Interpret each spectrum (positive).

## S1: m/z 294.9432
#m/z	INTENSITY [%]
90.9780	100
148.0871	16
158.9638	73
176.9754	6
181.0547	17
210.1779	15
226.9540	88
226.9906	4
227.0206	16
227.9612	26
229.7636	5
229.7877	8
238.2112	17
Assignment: Likely salt cluster ion: C4O4F6Na3+. Estimated probability 0.97. RT 9.2 min.

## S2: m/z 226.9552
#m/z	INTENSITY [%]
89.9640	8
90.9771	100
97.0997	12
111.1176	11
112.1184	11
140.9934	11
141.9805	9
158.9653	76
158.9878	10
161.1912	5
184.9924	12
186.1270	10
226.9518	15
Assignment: Likely inorganic or metal-containing ion. A better scan would help confirm this. Estimated probability 0.71. RT 9.4 min.

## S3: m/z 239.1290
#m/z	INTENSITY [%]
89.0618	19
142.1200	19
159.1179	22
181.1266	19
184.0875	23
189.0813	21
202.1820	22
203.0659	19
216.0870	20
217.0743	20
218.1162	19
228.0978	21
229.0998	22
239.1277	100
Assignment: Best ion formula, uncertain: C13H19O4+. A better scan would help confirm this. Some main peaks are unassigned, so the spectrum may be mixed. RT 4.3 min.

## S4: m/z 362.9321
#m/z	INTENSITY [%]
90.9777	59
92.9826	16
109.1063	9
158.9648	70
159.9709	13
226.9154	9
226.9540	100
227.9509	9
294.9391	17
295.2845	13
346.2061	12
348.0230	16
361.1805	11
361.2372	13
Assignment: Likely inorganic or metal-containing ion. Estimated probability 0.80. RT 9.4 min.

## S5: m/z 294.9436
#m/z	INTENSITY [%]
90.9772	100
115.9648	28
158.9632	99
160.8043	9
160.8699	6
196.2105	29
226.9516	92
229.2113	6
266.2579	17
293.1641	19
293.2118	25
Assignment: Likely salt cluster ion: C4O4F6Na3+. Estimated probability 0.97. RT 9.0 min.

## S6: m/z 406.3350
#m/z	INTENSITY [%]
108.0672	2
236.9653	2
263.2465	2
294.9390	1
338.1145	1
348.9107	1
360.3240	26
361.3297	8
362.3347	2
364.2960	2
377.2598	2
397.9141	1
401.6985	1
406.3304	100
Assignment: Best ion formula, uncertain: C25H44NO3+. Estimated probability 0.56. RT 8.1 min.
Peaks:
- 108.0672: C3H10NO3+
- 360.3240: C24H42NO+ (loss of CH2O2)
- 406.3304: precursor

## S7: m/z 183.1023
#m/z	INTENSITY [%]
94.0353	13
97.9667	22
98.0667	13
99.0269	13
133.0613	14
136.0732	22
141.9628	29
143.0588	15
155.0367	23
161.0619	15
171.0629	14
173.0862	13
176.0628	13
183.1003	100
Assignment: Best ion formula, uncertain: C10H15O3+. A better scan would help confirm this. Some main peaks are unassigned, so the spectrum may be mixed. RT 2.8 min.

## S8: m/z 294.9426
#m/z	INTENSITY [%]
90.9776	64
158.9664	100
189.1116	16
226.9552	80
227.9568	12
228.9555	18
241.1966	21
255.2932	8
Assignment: Likely inorganic or metal-containing ion. Estimated probability 0.80. RT 8.9 min.

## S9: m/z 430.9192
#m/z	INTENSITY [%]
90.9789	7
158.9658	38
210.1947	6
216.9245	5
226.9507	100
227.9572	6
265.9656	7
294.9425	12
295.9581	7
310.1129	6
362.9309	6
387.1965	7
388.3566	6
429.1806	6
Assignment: Likely inorganic or metal-containing ion. Estimated probability 0.80. RT 9.6 min.

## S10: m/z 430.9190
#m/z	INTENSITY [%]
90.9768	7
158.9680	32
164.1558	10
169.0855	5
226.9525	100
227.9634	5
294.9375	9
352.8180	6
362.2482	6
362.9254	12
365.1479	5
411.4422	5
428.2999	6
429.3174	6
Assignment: Likely inorganic or metal-containing ion. Estimated probability 0.80. RT 9.6 min.

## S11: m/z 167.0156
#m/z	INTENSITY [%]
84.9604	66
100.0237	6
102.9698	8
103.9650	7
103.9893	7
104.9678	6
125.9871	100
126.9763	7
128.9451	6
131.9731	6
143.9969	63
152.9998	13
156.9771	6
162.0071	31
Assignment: Likely manganese adduct ion: MnC6H10NO+. Estimated probability 0.63. RT 10.0 min.

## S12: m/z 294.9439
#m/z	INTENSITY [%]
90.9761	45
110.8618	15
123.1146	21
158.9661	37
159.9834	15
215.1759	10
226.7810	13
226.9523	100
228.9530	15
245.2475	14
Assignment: Likely inorganic or metal-containing ion. Estimated probability 0.80. RT 9.2 min.

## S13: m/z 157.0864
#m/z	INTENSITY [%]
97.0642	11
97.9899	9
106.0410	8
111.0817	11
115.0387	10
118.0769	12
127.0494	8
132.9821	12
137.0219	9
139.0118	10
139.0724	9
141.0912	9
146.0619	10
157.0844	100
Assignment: Best ion formula, uncertain: C8H13O3+. RT 1.1 min.

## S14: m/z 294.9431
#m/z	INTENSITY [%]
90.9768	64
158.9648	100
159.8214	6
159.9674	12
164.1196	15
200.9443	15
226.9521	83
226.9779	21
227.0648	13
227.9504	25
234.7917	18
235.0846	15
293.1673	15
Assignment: Likely salt cluster ion: C4O4F6Na3+. Estimated probability 0.97. RT 8.9 min.

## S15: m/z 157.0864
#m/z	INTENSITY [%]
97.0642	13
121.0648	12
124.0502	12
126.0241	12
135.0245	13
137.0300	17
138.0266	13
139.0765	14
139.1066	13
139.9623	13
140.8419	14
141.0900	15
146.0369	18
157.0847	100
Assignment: Best ion formula, uncertain: C8H13O3+. A better scan would help confirm this. RT 1.4 min.

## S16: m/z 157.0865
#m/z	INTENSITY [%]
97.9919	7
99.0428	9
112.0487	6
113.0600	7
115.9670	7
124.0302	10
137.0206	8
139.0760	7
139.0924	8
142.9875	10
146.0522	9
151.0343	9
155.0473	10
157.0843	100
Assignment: Best ion formula, uncertain: C8H13O3+. A better scan would help confirm this. RT 1.2 min.

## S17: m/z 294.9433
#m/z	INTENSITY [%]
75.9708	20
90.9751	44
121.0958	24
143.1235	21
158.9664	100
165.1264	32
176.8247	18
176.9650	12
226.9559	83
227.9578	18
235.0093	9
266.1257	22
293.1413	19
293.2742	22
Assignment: Likely inorganic or metal-containing ion. A better scan would help confirm this. Estimated probability 0.70. RT 9.2 min.

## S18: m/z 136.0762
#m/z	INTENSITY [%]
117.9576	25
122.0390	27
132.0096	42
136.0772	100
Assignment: Best ion formula, uncertain: C8H10NO+. A better scan would help confirm this. RT 1.9 min.

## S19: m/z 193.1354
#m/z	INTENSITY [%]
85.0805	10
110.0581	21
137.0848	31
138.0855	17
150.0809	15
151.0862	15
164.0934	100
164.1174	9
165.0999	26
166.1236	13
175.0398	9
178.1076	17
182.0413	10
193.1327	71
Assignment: Best ion formula, uncertain: C11H17N2O+. Estimated probability 0.54. RT 2.5 min.
Peaks:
- 110.0581: C6H8NO+ (loss of C5H9N)
- 151.0862: C8H11N2O+ (loss of C3H6)
- 166.1236: C10H16NO+ (loss of HCN)
- 193.1327: precursor

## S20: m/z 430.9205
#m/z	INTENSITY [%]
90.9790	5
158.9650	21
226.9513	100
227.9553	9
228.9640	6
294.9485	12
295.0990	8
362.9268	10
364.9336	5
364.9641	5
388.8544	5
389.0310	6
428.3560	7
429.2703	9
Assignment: Likely inorganic or metal-containing ion. Estimated probability 0.80. RT 9.6 min.

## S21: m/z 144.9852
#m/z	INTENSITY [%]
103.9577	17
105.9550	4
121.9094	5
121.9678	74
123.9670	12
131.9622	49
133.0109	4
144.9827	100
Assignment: Likely chromium adduct ion: CrC2H7NO3+. Estimated probability 0.86. RT 8.1 min.

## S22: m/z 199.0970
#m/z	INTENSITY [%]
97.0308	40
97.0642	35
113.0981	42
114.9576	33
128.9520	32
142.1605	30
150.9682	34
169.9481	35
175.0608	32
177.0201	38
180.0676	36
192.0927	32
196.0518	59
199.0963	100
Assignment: Best ion formula, uncertain: C10H15O4+. A better scan would help confirm this. Some main peaks are unassigned, so the spectrum may be mixed. RT 1.9 min.

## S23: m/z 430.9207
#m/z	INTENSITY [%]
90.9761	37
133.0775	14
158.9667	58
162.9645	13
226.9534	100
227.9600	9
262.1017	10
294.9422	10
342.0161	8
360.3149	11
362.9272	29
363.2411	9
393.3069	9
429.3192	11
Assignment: Likely inorganic or metal-containing ion. Estimated probability 0.80. RT 9.5 min.

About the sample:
Organism: Homo sapiens
Acquired on: maXis
Material: phone surface swab
Extract: ethanol-water (1:1)
Method: maXis Impact, ESI positive
Time: 4 months after first collection (Time2)
Dataset: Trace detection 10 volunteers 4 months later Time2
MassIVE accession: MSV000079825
